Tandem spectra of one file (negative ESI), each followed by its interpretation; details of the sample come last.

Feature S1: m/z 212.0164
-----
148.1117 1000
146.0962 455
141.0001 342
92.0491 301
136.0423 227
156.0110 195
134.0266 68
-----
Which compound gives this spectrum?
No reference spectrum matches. No confident formula. The spectrum may be mixed. Elutes at 701 s. Energy setting: 30.

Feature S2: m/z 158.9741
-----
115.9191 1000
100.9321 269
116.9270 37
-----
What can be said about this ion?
Likely inorganic or metal-containing ion. Elutes at 702 s. Energy setting: 30.

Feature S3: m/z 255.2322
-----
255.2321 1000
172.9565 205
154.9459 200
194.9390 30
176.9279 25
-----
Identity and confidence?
Ion formula probably C16H31O2-. Elutes at 700 s. Energy setting: 30.

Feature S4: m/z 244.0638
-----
184.0422 1000 "C8H10NO2S- (C2H4O2 lost)"
166.0317 103 "C8H8NOS- (C2H6O3 lost)"
-----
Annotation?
Ion formula probably C10H14NO4S-. A better scan would help confirm this. Elutes at 702 s. Energy setting: 30.

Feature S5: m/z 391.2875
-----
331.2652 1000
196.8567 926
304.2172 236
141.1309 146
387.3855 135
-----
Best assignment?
Ion formula probably C21H43O4S-. A better scan would help confirm this. Some main peaks are unassigned, so the spectrum may be mixed. Elutes at 702 s. Energy setting: 30.

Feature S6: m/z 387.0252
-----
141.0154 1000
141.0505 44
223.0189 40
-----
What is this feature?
Probably not a sample metabolite as such: salt cluster ion, C10H15O10Na4-. Elutes at 701 s. Energy setting: 30.

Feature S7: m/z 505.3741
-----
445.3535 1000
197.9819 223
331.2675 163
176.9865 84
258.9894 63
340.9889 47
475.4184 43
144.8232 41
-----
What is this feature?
Ion formula probably C27H53O8-. A better scan would help confirm this. Elutes at 700 s. Energy setting: 30.

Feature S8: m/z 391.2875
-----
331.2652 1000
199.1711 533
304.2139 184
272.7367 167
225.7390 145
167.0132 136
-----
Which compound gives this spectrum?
Ion formula probably C21H43O4S-. A better scan would help confirm this. Elutes at 700 s. Energy setting: 30.

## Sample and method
Instrument: Thermo Q Exactive Plus Orbitrap
Sample: method: CSH, negative mode; run type: pooled QC; material: Jejunum
Dataset: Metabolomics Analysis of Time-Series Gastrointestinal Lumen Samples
